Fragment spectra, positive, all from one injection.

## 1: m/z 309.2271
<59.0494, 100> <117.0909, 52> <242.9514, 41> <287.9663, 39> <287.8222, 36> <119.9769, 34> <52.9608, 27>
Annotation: [M+H]+ of C15H32O6, probably PPG (5), CC(O)COC(C)COC(C)COC(C)COC(C)CO. RT 30.9 min.

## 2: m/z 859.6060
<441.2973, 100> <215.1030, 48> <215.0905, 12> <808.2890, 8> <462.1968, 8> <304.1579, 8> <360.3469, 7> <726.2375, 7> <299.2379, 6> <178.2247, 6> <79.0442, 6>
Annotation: Ion C52H84NaO8+, likely [2M+Na]+ of C26H42O4; structure open. This ion alone may not settle the call. RT 31.1 min.
Annotated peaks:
- 441.2973 = C26H42NaO4+
- 299.2379 = C21H31O+

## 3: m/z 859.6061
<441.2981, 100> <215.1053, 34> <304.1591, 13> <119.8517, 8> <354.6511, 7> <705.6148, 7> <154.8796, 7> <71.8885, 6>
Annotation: Ion formula probably C52H84NaO8+. This ion alone may not settle the call. RT 31.8 min.
Annotated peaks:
- 441.2981 = C26H42NaO4+
- 215.1053 = C12H16NaO2+

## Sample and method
Method: laboratory 24
Run type: blank
Data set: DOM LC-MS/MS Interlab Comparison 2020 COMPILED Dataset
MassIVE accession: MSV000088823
